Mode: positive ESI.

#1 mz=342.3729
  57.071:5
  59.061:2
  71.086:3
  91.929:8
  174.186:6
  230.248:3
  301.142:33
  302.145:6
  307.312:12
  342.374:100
Small ions: 174.186 C10H24NO+, 71.086 C5H11+, 59.061 C2H7N2+, 57.071 C4H9+. It comes off at 3.9 min.

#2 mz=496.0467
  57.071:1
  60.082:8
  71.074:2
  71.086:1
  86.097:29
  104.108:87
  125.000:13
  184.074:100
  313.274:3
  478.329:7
Small ions: 104.108 C5H14NO+, 86.097 C5H12N+, 60.082 C3H10N+. Possible markers: 104.108 (choline). It comes off at 3.8 min.

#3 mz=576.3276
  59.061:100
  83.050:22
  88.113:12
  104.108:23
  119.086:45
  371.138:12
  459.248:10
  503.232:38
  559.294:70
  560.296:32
Small ions: 104.108 C5H14NO+, 88.113 C5H14N+, 59.061 C2H7N2+. Possible markers: 104.108 (choline). It comes off at 3.9 min.

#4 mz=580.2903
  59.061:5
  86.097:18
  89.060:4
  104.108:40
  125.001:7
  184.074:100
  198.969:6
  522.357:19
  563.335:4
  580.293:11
Small ions: 104.108 C5H14NO+, 86.097 C5H12N+. Possible markers: 104.108 (choline). It comes off at 3.8 min.

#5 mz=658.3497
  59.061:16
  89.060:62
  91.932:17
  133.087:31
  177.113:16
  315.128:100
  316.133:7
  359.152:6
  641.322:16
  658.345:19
Small ions: 89.060 C4H9O2+, 59.061 C2H7N2+. Possible markers: 89.060 (polyethylene glycol unit). It comes off at 3.8 min.

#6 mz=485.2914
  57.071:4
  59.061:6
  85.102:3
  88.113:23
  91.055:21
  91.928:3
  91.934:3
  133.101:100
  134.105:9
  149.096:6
Assigned ions: 149.096 C10H13O+, 133.101 C10H13+, 91.055 C7H7+, 57.071 C4H9+. [M+H]+ of C29H40O6, probably CCCc1ccc(C2OC(C(O)CO)C3OC(c4ccc(CCC)cc4)OC(CCC)C3O2)cc1. It comes off at 3.7 min.
Candidates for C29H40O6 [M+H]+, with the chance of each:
- CCCc1ccc(C2OC(C(O)CO)C3OC(c4ccc(CCC)cc4)OC(CCC)C3O2)cc1: 0.76
- something else: 0.24

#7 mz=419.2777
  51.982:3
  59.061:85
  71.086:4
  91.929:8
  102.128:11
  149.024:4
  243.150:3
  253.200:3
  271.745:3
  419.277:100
Ion formula C23H40NaO5+; adduct and structure open. Another ion of the same compound would help confirm this. It comes off at 3.7 min.

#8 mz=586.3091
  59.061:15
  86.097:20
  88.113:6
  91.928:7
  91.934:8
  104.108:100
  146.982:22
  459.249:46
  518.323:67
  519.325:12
Small ions: 104.108 C5H14NO+, 88.113 C5H14N+, 86.097 C5H12N+, 59.061 C2H7N2+. Possible markers: 104.108 (choline), 86.097 (leucine or isoleucine immonium). It comes off at 3.8 min.

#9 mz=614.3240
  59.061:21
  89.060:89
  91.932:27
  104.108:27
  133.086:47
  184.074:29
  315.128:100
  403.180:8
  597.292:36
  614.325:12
Small ions: 104.108 C5H14NO+, 89.060 C4H9O2+, 59.061 C2H7N2+. Possible markers: 104.108 (choline), 89.060 (polyethylene glycol unit). It comes off at 3.9 min.

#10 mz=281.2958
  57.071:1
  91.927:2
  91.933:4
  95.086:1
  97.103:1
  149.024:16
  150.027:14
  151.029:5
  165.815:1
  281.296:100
Small ions: 97.103 C7H13+, 95.086 C7H11+, 57.071 C4H9+. It comes off at 3.8 min.

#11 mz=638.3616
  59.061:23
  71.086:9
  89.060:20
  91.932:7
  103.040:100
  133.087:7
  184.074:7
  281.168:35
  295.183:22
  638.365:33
Fragment formulas: 281.168 C17H26ClO+, 103.040 C4H7O3+. Ion formula probably C31H57ClNO10+. It comes off at 3.8 min.
Candidates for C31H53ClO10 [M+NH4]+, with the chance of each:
- CCCCCCCCCc1ccc(OCCOCCOCCOCCOCCOCCOCCOCC(=O)O)c(Cl)c1 (in silico): 0.19
- something else: 0.81

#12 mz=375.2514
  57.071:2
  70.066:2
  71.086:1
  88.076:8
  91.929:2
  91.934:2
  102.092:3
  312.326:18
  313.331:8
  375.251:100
Small ions: 88.076 C4H10NO+, 71.086 C5H11+, 70.066 C4H8N+, 57.071 C4H9+. It comes off at 3.7 min.

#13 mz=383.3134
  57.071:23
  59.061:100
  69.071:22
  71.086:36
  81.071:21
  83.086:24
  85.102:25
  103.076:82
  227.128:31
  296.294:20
Small ions: 85.102 C6H13+, 83.086 C6H11+, 81.071 C6H9+, 71.086 C5H11+, 69.071 C5H9+, 59.061 C2H7N2+, 57.071 C4H9+. It comes off at 3.9 min.

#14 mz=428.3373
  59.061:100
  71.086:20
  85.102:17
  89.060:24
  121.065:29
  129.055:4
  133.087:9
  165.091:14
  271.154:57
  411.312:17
Mass differences fit NH3 to 411.312. Main product ions: 411.312 C24H43O5+, 271.154 C14H23O5+, 121.065 C8H9O+, 71.086 C5H11+. Likely formula C24H42O5 ([M+NH4]+, ion C24H46NO5+). It comes off at 3.9 min.

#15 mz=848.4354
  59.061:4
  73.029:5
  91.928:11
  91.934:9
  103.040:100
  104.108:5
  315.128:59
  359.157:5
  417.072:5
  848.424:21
Small ions: 104.108 C5H14NO+, 103.040 C4H7O3+. It comes off at 3.9 min.

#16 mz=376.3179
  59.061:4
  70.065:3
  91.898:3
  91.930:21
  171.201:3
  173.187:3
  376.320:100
Ion formula probably C22H43NNaO2+. Another ion of the same compound would help confirm this. It comes off at 3.9 min.

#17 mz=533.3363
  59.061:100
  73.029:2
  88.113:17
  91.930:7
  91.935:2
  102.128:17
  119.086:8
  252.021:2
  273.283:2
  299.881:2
Small ions: 119.086 C9H11+, 102.128 C6H16N+, 88.113 C5H14N+, 59.061 C2H7N2+. Ranked ion formulas (unconfirmed): C26H50N2O7P+ (score 0.11, explains 74%). It comes off at 3.7 min.

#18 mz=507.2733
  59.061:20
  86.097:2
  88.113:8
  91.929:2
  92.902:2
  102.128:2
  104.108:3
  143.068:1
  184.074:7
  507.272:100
Small ions: 104.108 C5H14NO+, 102.128 C6H16N+, 88.113 C5H14N+, 86.097 C5H12N+, 59.061 C2H7N2+. Possible markers: 104.108 (choline). It comes off at 3.7 min.

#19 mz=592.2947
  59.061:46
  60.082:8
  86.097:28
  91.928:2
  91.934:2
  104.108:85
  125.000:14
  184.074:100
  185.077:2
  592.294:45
Small ions: 104.108 C5H14NO+, 86.097 C5H12N+, 60.082 C3H10N+, 59.061 C2H7N2+. Possible markers: 104.108 (choline). It comes off at 3.8 min.

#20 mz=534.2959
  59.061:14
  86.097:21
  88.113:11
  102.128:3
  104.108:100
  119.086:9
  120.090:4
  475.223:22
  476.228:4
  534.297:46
Mass differences fit C3H9N to 475.223. Assigned ions: 475.223 C21H41KO7P+, 104.108 C5H14NO+. Likely the lipid LPC 16:0 (C24H50NO7P, [M+K]+). It comes off at 3.8 min.

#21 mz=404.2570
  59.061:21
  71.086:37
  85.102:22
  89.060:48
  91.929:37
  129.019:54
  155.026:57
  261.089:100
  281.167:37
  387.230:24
Mass differences fit NH3 to 387.230. Likely formula C21H35ClO4 ([M+NH4]+, ion C21H39ClNO4+). A better scan would help confirm this. It comes off at 3.9 min.
Candidates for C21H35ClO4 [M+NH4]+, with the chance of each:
- 2-[2-[2-(2-chloro-4-nonylphenoxy)ethoxy]ethoxy]ethanol, CCCCCCCCCc1ccc(OCCOCCOCCO)c(Cl)c1: 0.07
- CCCCCCC(C)(C)c1ccc(OCCOCCOCCO)c(Cl)c1 (in silico): 0.07
- something else: 0.86

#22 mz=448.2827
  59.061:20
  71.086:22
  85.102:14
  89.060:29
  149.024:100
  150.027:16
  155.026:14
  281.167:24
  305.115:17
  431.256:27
Mass differences fit NH3 to 431.256. Small ions: 89.060 C4H9O2+, 85.102 C6H13+, 71.086 C5H11+, 59.061 C2H7N2+. Possible markers: 89.060 (polyethylene glycol unit). It comes off at 3.8 min.

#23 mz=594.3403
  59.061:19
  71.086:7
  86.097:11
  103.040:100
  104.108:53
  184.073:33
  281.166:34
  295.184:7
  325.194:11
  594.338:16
Small ions: 104.108 C5H14NO+, 103.040 C4H7O3+, 86.097 C5H12N+, 71.086 C5H11+, 59.061 C2H7N2+. Possible markers: 104.108 (choline). It comes off at 3.9 min.

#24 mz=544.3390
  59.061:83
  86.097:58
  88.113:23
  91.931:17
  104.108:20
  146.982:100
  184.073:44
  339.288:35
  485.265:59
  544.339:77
Mass differences fit C3H9N to 485.265. Assigned ions: 485.265 C23H43NaO7P+, 146.982 C2H5NaO4P+, 86.097 C5H12N+. Likely formula C26H52NO7P ([M+Na]+, ion C26H52NNaO7P+). Likely class: Glycerophospholipids. It comes off at 3.9 min.

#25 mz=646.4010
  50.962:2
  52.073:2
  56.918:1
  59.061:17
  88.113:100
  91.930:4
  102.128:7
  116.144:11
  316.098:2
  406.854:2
Small ions: 116.144 C7H18N+, 102.128 C6H16N+, 88.113 C5H14N+, 59.061 C2H7N2+. It comes off at 3.9 min.

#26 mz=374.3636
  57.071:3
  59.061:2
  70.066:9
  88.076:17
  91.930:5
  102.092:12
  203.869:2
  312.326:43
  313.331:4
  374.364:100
Fragment formulas: 312.326 C20H42NO+, 102.092 C5H12NO+, 88.076 C4H10NO+, 70.066 C4H8N+, 57.071 C4H9+. [M+H]+ of C22H47NO3; a weak lead is 2-[hexadecyl-[2-(2-hydroxyethoxy)ethyl]amino]ethanol, CCCCCCCCCCCCCCCCN(CCO)CCOCCO or something close to it. It comes off at 3.8 min.
Candidates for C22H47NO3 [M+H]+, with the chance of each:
- 2-[hexadecyl-[2-(2-hydroxyethoxy)ethyl]amino]ethanol, CCCCCCCCCCCCCCCCN(CCO)CCOCCO: 0.61
- something else: 0.39

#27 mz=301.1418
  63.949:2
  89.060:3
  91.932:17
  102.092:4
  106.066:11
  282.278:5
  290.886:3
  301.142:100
Small ions: 106.066 C7H8N+, 89.060 C4H9O2+. Possible markers: 89.060 (polyethylene glycol unit). It comes off at 3.7 min.

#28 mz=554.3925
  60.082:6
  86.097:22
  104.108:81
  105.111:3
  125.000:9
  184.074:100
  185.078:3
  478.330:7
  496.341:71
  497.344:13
Fragment formulas: 496.341 C24H51NO7P+, 104.108 C5H14NO+. Likely formula C26H53N2O7P ([M+NH4]+, ion C26H57N3O7P+). It comes off at 3.8 min.

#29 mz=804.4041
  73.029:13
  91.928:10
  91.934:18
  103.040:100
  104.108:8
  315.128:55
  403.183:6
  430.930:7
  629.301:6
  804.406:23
Small ions: 104.108 C5H14NO+, 103.040 C4H7O3+, 73.029 C3H5O2+. It comes off at 3.9 min.

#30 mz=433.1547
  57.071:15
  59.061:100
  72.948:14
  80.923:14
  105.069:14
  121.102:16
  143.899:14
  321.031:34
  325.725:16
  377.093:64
Mass differences fit C4H8 to 377.093. Small ions: 121.102 C9H13+, 59.061 C2H7N2+, 57.071 C4H9+. Ranked ion formulas (unconfirmed): C20H25N4O5S+ (score 0.18, explains 72%); C23H22ClN6O+ (score 0.13, explains 72%); C28H21N2O3+ (score 0.12, explains 72%). It comes off at 3.9 min.

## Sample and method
Source: Homo sapiens
Acquired on: Q-Exactive
Preparation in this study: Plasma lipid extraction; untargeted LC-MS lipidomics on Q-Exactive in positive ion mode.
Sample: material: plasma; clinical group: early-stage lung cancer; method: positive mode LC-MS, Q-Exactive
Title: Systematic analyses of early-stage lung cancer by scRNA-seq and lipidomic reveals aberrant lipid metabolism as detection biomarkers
